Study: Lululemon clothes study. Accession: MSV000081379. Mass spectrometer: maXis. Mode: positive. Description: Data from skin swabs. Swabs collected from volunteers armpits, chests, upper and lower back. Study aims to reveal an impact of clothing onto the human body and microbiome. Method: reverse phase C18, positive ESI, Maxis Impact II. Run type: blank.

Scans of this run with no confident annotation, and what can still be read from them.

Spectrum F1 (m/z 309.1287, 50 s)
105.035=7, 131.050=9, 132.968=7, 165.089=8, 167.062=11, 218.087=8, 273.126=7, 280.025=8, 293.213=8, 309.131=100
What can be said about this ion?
Tentative composition C14H22NaO6+. Another ion of the same compound would help confirm this.

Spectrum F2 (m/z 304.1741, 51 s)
102.091=14, 113.029=11, 113.060=100 <C6H9O2+ (C8H17NO4 lost)>, 114.062=9, 132.101=10, 141.055=10 <C7H9O3+ (C7H17NO3 lost)>, 162.043=11, 217.038=10, 287.155=23, 302.192=11
Which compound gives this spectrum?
C14H26NO6+; most likely C14H22O6 as [M+NH4]+. No structure assigned. This scan alone may not settle the call. (p = 0.81).
Ranked candidates for C14H22O6 [M+NH4]+: C=C(C)C(=O)OCCOCCOCCOC(=O)C(=C)C, p=40%; CC=CC(=O)OCCOCCOCCOC(=O)C=CC, p=3%; something else, p=57%

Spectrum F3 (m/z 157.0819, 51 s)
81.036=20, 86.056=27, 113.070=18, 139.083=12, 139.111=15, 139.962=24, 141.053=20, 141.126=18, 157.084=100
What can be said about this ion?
Tentative composition C6H14NaO3+. This scan alone may not settle the call.

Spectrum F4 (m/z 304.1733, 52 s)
113.060=100 <C6H9O2+ (C8H17NO4 lost)>, 172.130=10, 201.123=15, 219.124=11 <C10H19O5+ (C4H7NO lost)>, 229.219=13, 235.103=12, 239.031=12, 287.145=16, 302.194=18, 304.172=10
Best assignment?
Tentative composition C14H26NO6+. This scan alone may not settle the call. (p = 0.73).
Ranked candidates for C14H22O6 [M+NH4]+: C=C(C)C(=O)OCCOCCOCCOC(=O)C(=C)C, p=31%; CC=CC(=O)OCCOCCOCCOC(=O)C=CC, p=3%; something else, p=66%

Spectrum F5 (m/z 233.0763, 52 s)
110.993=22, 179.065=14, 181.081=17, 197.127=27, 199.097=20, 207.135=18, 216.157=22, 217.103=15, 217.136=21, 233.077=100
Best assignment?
Tentative composition C11H14NaO4+. Another ion of the same compound would help confirm this. Some main peaks are unassigned, so the spectrum may be mixed.

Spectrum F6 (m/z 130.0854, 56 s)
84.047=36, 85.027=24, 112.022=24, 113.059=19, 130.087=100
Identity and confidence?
Tentative composition C6H12NO2+.

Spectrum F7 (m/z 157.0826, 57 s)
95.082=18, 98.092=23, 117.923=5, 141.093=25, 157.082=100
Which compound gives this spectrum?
Tentative composition C6H14NaO3+. This scan alone may not settle the call.

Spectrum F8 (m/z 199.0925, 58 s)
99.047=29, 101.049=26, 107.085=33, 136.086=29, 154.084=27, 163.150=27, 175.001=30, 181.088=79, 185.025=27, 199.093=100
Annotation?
Tentative composition C8H16NaO4+. Another ion of the same compound would help confirm this. Some main peaks are unassigned, so the spectrum may be mixed.

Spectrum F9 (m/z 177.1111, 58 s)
99.081=33 <C6H11O+ (C2H6O3 lost)>, 102.064=29, 124.078=28, 141.091=100 <C8H13O2+ (2 H2O lost)>, 142.098=24, 143.070=21 <C7H11O3+ (CH6O lost)>, 146.059=21, 158.965=24, 159.102=55 <C8H15O3+ (H2O lost)>, 160.105=32
Best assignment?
Tentative composition C8H17O4+. (p = 0.67).
Ranked candidates for C8H16O4 [M+H]+: 2,3,5,6-tetramethyl-1,4-dioxane-2,5-diol, CC1OC(C)(O)C(C)OC1(C)O, p=9%; Coruscol A, CCCC1OCC(O)C(CO)O1, p=5%; something else, p=86%

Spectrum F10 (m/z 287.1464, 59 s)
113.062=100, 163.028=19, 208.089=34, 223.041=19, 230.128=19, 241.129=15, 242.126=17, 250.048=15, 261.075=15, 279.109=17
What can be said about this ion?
Losses from the precursor: CH3NO to 242.126. Small ions: 113.062 C6H9O2+.

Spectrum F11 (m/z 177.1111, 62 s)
97.066=66 <C6H9O+ (C2H8O3 lost)>, 123.080=24 <C8H11O+ (3 H2O lost)>, 141.091=100 <C8H13O2+ (2 H2O lost)>, 141.953=14, 142.093=15, 143.047=18, 159.103=35 <C8H15O3+ (H2O lost)>, 159.965=17, 161.079=14, 177.110=25
What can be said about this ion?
C8H17O4+; most likely C8H16O4 as [M+H]+. No structure assigned. This scan alone may not settle the call. (p = 0.89)

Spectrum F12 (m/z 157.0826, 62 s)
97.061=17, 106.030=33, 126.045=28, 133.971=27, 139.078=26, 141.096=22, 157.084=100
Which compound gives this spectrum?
Tentative composition C6H14NaO3+. This scan alone may not settle the call.

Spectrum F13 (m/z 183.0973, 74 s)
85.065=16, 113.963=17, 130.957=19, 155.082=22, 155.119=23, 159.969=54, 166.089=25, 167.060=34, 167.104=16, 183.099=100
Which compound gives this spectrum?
Reads as inorganic or metal-containing ion. This scan alone may not settle the call. (p = 0.76)

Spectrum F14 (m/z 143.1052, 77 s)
83.049=12 <C5H7O+ (C3H8O lost)>, 83.084=13 <C6H11+ (C2H4O2 lost)>, 85.064=11 <C5H9O+ (C3H6O lost)>, 97.100=13 <C7H13+ (CH2O2 lost)>, 107.079=13, 125.067=9, 125.094=53 <C8H13O+ (H2O lost)>, 143.107=100 <C8H15O2+ precursor>
Annotation?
Tentative composition C8H15O2+. This scan alone may not settle the call. (p = 0.66).
Ranked candidates for C8H14O2 [M+H]+: CCCC1CCCC(=O)O1, p=18%; gamma-Octanolactone, CCCCC1CCC(=O)O1, p=7%; something else, p=75%

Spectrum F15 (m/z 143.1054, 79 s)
83.055=16, 91.054=10 <C7H7+ (CH8O2 lost)>, 94.890=10, 99.079=11 <C6H11O+ (C2H4O lost)>, 107.085=26 <C8H11+ (2 H2O lost)>, 109.063=10 <C7H9O+ (CH6O lost)>, 125.096=63 <C8H13O+ (H2O lost)>, 126.078=12, 126.097=11, 143.106=100 <C8H15O2+ precursor>
Identity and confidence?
C8H15O2+; most likely C8H14O2 as [M+H]+. No structure assigned. (p = 0.86).
Ranked candidates for C8H14O2 [M+H]+: CCCC1CCCC(=O)O1, p=28%; 6,7-dimethyloxepan-2-one, CC1CCCC(=O)OC1C, p=6%; 4-butyloxolan-2-one, CCCCC1COC(=O)C1, p=5%; something else, p=61%
